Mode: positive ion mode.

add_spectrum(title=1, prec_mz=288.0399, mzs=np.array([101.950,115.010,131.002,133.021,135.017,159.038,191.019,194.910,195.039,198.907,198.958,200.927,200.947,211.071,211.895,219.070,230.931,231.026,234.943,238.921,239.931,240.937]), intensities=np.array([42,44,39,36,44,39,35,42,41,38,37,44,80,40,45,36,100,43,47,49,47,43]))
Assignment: Reads as inorganic or metal-containing ion. tR 1.5 min.

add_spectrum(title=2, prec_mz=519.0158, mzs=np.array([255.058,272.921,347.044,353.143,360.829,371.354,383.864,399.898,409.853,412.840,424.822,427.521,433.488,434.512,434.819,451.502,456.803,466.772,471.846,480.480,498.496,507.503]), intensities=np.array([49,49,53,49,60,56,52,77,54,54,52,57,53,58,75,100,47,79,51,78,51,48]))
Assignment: Reads as inorganic or metal-containing ion. tR 1.8 min.

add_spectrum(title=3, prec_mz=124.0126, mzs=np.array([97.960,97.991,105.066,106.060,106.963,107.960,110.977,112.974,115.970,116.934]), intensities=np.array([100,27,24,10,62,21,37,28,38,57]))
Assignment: Reads as inorganic or metal-containing ion. tR 1.6 min.

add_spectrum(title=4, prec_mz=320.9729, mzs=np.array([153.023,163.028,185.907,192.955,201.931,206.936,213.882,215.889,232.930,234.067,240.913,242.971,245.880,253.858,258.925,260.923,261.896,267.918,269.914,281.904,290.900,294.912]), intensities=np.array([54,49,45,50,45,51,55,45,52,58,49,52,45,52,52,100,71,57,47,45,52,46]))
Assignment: Reads as inorganic or metal-containing ion. tR 1.9 min.

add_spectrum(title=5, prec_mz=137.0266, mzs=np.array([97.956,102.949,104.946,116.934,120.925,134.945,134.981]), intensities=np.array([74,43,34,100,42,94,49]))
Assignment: Reads as inorganic or metal-containing ion. tR 2.0 min.

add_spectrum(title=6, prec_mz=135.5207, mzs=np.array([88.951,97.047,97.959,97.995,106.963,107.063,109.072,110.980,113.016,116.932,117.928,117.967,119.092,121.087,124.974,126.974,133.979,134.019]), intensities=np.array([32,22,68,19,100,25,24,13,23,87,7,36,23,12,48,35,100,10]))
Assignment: Reads as inorganic or metal-containing ion. tR 2.3 min.

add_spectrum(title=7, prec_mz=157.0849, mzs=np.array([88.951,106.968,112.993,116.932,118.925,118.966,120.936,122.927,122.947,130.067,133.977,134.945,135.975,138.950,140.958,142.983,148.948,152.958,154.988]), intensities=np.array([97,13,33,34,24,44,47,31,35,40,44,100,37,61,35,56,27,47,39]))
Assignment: Best ion formula, uncertain: C6H14NaO3+. The call may need more than this one scan. Much of the strong signal is not assigned to this ion. tR 1.0 min.

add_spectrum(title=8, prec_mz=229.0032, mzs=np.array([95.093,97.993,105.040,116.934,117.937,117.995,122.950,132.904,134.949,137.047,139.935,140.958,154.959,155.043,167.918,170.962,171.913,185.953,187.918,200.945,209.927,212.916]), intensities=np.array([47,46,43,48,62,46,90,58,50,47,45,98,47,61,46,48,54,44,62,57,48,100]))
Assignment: Reads as inorganic or metal-containing ion. tR 1.3 min.

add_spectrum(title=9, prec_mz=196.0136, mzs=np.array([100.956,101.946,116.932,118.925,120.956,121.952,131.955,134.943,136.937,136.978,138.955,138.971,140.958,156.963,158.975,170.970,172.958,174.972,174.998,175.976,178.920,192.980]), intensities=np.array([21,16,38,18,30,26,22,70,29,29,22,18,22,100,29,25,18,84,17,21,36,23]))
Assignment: Reads as inorganic or metal-containing ion. tR 2.2 min.

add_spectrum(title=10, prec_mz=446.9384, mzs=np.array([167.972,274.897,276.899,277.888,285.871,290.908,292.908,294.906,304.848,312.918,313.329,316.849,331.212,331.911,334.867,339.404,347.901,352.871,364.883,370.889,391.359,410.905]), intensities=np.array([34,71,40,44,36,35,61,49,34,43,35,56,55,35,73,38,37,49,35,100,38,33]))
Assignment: Reads as inorganic or metal-containing ion. tR 1.3 min.

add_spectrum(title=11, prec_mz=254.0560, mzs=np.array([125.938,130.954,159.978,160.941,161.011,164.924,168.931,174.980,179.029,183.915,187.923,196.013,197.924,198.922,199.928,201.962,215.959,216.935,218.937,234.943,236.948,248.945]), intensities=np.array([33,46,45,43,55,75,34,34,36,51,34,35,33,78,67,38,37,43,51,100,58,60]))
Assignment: Reads as inorganic or metal-containing ion. tR 2.0 min.

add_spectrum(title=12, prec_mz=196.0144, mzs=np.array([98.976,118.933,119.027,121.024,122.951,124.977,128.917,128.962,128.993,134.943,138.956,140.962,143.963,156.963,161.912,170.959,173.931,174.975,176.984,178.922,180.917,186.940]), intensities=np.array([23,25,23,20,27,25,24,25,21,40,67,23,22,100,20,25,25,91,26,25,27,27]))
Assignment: Reads as inorganic or metal-containing ion. tR 1.4 min.

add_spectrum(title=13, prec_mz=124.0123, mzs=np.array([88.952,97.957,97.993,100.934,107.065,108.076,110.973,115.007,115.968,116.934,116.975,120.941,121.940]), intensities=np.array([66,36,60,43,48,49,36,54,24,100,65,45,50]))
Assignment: Reads as inorganic or metal-containing ion. tR 1.1 min.

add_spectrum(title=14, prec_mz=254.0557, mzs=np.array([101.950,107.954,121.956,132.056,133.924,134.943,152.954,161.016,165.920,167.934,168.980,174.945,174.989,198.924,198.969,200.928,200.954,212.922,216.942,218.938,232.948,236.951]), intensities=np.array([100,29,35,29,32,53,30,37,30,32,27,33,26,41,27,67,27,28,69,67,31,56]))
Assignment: Reads as inorganic or metal-containing ion. tR 1.2 min.

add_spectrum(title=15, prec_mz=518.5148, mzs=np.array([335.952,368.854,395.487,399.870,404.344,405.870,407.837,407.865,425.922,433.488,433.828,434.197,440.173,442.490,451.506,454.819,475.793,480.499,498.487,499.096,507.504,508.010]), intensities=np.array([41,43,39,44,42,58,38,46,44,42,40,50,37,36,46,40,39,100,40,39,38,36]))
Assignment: Reads as inorganic or metal-containing ion. tR 1.9 min.

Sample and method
Organism or sample type: Homo sapiens
Instrument: maXis
Study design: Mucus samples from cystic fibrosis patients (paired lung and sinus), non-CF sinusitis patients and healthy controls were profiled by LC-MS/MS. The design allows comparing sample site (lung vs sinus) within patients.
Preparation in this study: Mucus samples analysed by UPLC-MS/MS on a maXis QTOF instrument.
Material: sinus mucus
Dataset: CF sinusitis samples
